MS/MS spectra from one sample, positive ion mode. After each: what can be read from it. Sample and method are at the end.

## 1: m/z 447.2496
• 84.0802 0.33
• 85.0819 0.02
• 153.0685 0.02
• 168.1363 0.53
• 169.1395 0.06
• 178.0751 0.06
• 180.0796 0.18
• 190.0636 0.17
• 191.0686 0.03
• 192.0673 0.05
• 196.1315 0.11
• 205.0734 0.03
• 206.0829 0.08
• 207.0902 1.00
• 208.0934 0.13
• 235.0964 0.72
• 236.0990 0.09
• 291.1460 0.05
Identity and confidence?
[M+H]+ of C25H30N6O2, probably CCCCC(=O)NC1(C(=O)NCc2ccc(-c3ccccc3-c3nn[nH]n3)cc2)CCCC1. Likely class: Benzene and substituted derivatives. Retention 295 s.
Ranked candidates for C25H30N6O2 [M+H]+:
  CCCCC(=O)NC1(C(=O)NCc2ccc(-c3ccccc3-c3nn[nH]n3)cc2)CCCC1: 0.73
  none of these: 0.27

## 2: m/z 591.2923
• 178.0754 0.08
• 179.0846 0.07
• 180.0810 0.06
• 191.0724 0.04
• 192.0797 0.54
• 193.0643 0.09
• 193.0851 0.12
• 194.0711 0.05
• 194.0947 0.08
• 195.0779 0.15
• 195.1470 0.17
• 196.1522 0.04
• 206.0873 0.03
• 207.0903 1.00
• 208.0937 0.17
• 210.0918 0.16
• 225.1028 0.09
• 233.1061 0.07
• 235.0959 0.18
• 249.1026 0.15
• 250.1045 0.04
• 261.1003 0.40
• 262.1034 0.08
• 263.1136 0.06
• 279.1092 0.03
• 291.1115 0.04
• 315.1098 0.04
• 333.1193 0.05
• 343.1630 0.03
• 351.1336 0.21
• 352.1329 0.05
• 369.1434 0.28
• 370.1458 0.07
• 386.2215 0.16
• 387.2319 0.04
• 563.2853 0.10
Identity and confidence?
[M+H]+ of C31H38N6O6; best candidate, uncertain: CCCCC1=NC2(CCCC2)C(=O)N1Cc1ccc(-c2ccccc2-c2nnn(C3OC(CO)C(O)C(O)C3O)n2)cc1. Likely class: Benzene and substituted derivatives. Retention 269 s.
Ranked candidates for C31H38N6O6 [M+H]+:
  CCCCC1=NC2(CCCC2)C(=O)N1Cc1ccc(-c2ccccc2-c2nnn(C3OC(CO)C(O)C(O)C3O)n2)cc1: 0.60
  none of these: 0.40

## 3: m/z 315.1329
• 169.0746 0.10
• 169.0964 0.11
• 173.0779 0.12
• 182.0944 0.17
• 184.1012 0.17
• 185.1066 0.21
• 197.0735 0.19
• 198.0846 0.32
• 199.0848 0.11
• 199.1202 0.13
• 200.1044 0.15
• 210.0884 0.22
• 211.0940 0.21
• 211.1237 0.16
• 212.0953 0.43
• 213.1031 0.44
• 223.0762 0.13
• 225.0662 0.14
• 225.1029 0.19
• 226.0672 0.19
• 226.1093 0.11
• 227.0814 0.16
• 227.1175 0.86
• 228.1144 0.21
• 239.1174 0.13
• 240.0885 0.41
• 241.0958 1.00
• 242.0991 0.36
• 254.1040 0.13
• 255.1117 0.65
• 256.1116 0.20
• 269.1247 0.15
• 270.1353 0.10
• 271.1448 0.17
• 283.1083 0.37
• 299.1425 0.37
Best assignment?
Losses from the precursor: C2H4O2 to 255.1117, C6H10O4 to 169.0746. Ion C17H19N2O4+, likely [M+H]+ of C17H18N2O4; structure open. Retention 265 s.

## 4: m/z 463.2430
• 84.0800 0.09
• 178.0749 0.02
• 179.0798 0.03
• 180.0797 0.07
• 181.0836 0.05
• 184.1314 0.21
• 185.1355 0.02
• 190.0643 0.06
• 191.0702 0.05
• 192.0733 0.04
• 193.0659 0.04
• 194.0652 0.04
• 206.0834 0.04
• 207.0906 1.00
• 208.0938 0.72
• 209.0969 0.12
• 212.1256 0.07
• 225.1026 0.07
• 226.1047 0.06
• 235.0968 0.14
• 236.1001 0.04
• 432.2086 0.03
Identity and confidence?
Ion C25H31N6O3+, likely [M+H]+ of C25H30N6O3; structure open. A better scan would help confirm this. Retention 248 s.

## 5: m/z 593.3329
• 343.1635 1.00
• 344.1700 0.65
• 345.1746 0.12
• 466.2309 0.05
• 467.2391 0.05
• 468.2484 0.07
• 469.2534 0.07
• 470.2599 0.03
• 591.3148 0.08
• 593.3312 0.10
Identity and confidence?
Ion C33H45N4O6+, likely [M+H]+ of C33H44N4O6; structure open. Likely class: Tetrapyrroles and derivatives. Retention 249 s.
Ranked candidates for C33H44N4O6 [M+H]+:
  CCC1=C(C)C(=O)NC1CC1=NC(=Cc2[nH]c(CC3NC(=O)C(CC)C3C)c(C)c2CCC(=O)O)C(CCC(=O)O)=C1C (in silico): 0.12
  CCC=C(C)C(Cc1[nH]c(C=C2N=C(CC3NC(=O)C(C)=C3CC)C(C)=C2CCC(=O)O)c(CCC(=O)O)c1C)NC=O: 0.04
  none of these: 0.84

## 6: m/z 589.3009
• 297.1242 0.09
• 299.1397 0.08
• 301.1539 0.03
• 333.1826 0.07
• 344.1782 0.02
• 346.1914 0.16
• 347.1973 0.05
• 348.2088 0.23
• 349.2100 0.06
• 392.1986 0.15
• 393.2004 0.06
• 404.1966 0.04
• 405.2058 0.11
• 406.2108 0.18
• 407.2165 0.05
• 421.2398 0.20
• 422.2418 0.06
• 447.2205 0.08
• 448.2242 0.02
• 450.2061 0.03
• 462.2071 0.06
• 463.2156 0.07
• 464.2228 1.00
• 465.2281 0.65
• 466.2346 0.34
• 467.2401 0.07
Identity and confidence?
Ion C33H41N4O6+, likely [M+H]+ of C33H40N4O6; structure open. Likely class: Tetrapyrroles and derivatives. Retention 276 s.
Ranked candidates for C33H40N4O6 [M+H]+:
  CC=C1C(=CC2=NC(=Cc3[nH]c(CC4NC(=O)C(CC)=C4C)c(C)c3CCC(=O)O)C(CCC(=O)O)=C2C)NC(=O)C1C (in silico): 0.13
  none of these: 0.87

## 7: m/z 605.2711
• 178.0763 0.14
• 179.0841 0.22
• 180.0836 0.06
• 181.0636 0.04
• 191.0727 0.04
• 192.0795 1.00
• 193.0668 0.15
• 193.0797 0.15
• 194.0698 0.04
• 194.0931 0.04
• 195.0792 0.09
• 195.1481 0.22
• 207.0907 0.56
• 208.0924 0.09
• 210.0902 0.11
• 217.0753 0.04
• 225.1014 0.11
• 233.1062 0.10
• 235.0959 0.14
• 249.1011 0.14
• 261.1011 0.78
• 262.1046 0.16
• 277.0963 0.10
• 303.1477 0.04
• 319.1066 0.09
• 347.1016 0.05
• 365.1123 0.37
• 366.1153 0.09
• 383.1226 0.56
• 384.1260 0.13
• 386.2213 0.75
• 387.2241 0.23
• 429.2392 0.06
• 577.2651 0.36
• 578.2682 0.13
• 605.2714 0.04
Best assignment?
[M+H]+ of C31H36N6O7; best candidate, uncertain: CCCCC1=NC2(CCCC2)C(=O)N1Cc1ccc(-c2ccccc2-c2nnn(C3OC(C(=O)O)C(O)C(O)C3O)n2)cc1. Likely class: Benzene and substituted derivatives. Retention 268 s.
Ranked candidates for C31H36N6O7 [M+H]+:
  CCCCC1=NC2(CCCC2)C(=O)N1Cc1ccc(-c2ccccc2-c2nnn(C3OC(C(=O)O)C(O)C(O)C3O)n2)cc1: 0.55
  CCCCC1=NC2(CCCC2)C(=O)N1Cc1ccc(-c2ccccc2-c2nnnn2C2OC(C(=O)O)C(O)C(O)C2O)cc1: 0.07
  none of these: 0.38

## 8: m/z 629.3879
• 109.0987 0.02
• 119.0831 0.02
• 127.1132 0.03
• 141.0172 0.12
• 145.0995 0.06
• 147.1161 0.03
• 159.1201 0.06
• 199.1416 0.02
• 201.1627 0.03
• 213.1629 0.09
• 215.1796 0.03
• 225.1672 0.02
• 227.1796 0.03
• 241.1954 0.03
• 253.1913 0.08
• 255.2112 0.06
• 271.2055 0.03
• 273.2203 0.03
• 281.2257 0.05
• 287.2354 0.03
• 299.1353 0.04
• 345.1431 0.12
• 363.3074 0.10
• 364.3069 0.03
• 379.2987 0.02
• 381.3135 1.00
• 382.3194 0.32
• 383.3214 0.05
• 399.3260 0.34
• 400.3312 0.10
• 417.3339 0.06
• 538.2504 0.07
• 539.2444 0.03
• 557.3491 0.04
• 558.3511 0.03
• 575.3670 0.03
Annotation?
Ion C33H57O11+, likely [M+H]+ of C33H56O11; structure open. Some main peaks are unassigned, so the spectrum may be mixed. Retention 298 s.

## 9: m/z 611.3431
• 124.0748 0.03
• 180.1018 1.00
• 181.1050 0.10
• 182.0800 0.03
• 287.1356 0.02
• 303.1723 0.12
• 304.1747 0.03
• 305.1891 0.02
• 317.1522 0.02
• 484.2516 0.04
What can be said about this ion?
Ion C33H47N4O7+, likely [M+H]+ of C33H46N4O7; structure open. Likely class: Tetrapyrroles and derivatives. Retention 272 s.

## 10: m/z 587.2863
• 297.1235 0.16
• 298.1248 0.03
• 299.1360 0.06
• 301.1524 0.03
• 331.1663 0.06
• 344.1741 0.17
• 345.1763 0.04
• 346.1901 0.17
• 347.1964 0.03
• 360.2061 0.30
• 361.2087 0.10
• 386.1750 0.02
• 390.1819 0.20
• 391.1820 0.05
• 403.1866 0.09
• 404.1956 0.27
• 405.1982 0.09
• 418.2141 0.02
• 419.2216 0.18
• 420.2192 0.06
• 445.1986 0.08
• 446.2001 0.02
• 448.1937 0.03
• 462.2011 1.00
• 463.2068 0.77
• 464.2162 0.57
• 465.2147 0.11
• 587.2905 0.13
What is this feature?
Best ion formula, uncertain: C33H39N4O6+. Likely class: Tetrapyrroles and derivatives. Retention 283 s.
Ranked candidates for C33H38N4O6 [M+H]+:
  C=CC1=C(C)C(=O)NC1=CC1=NC(=Cc2[nH]c(CC3NC(=O)C(CC)=C3C)c(C)c2CCC(=O)O)C(CCC(=O)O)=C1C (in silico): 0.10
  none of these: 0.90

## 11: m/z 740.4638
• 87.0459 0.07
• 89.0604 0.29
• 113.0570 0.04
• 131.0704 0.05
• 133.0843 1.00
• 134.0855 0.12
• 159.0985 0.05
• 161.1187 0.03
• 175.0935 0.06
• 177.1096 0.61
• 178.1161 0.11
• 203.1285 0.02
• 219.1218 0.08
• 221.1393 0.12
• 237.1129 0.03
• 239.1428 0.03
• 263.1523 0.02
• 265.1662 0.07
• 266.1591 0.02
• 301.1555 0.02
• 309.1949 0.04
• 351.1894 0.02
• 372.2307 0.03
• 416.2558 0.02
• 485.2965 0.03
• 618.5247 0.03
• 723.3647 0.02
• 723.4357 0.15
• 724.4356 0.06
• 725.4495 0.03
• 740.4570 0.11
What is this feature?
Losses from the precursor: NH3 to 723.4357. [M+NH4]+ of C32H66O17; best candidate, uncertain: HO-PEG16-OH, OCCOCCOCCOCCOCCOCCOCCOCCOCCOCCOCCOCCOCCOCCOCCOCCO. Likely class: Organooxygen compounds. Retention 217 s.
Ranked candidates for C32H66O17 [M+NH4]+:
  HO-PEG16-OH, OCCOCCOCCOCCOCCOCCOCCOCCOCCOCCOCCOCCOCCOCCOCCOCCO: 0.68
  none of these: 0.32

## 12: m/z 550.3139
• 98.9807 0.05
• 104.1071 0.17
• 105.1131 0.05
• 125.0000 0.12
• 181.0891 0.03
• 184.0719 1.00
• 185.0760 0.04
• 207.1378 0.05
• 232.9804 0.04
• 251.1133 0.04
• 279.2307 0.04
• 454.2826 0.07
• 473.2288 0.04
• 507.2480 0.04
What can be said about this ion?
Ion C26H49NO9P+, likely [M+H]+ of C26H48NO9P; structure open. Likely class: Glycerophospholipids. Retention 304 s.

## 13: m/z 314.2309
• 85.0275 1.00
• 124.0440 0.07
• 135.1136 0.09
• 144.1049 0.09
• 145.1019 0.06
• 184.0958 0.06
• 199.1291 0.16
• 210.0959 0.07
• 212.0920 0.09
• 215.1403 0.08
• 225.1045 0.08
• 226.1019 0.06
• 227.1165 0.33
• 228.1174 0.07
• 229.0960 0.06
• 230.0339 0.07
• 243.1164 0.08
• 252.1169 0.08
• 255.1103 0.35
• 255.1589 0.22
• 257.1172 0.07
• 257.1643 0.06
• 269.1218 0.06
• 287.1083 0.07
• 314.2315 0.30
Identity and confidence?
Best ion formula, uncertain: C17H32NO4+. Likely class: Fatty Acyls. Retention 275 s.

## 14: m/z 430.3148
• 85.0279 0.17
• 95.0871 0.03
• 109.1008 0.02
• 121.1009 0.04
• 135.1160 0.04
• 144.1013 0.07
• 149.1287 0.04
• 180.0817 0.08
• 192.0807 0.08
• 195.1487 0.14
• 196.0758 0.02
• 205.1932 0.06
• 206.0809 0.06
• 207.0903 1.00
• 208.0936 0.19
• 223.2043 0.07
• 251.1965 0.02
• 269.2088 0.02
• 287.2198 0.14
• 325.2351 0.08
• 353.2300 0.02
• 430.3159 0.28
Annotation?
Best ion formula, uncertain: C23H44NO6+. A better scan would help confirm this. Retention 312 s.

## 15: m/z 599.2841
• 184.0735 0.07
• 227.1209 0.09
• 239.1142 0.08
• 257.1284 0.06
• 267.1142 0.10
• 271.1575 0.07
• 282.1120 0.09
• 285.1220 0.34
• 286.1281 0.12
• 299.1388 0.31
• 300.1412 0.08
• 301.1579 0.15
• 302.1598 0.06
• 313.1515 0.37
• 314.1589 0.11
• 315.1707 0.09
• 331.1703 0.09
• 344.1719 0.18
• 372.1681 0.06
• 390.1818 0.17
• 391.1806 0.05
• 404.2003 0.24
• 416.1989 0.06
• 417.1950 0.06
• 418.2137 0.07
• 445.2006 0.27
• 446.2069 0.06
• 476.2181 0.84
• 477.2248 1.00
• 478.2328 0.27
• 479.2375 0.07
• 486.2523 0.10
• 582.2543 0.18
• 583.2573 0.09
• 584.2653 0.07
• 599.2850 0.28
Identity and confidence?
Losses from the precursor: NH3 to 582.2543. Ion C34H39N4O6+, likely [M+H]+ of C34H38N4O6; structure open. Likely class: Tetrapyrroles and derivatives. Retention 305 s.

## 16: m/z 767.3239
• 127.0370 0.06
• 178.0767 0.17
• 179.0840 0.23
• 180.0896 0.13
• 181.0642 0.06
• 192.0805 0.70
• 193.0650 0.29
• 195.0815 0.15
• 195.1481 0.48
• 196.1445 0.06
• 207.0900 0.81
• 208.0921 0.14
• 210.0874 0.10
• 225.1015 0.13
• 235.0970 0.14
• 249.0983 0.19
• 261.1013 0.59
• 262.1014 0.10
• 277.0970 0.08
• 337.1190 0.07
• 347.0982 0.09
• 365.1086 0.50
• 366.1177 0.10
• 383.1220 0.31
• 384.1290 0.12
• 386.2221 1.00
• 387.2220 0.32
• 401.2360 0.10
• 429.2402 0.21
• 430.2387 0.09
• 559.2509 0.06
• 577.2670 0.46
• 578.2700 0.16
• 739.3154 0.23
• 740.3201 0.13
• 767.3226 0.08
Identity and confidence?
Ion C37H47N6O12+, likely [M+H]+ of C37H46N6O12; structure open. Retention 263 s.
Ranked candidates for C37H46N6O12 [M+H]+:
  CCCCC1=NC2(CCCC2)C(=O)N1Cc1ccc(-c2ccccc2-c2nnn(C3OC(C(=O)OC4OC(CO)C(O)C(O)C4O)C(O)C(O)C3O)n2)cc1 (in silico): 0.13
  CCCCC1=NC2(CCCC2)C(=O)N1Cc1ccc(-c2ccccc2-c2nnn(C3OC(C(=O)O)C(O)C(OC4OC(CO)C(O)C(O)C4O)C3O)n2)cc1 (in silico): 0.03
  none of these: 0.84

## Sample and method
Species: Homo sapiens
Instrument: maXis
Material: plasma
Project: S aureus infection biomarkers
MassIVE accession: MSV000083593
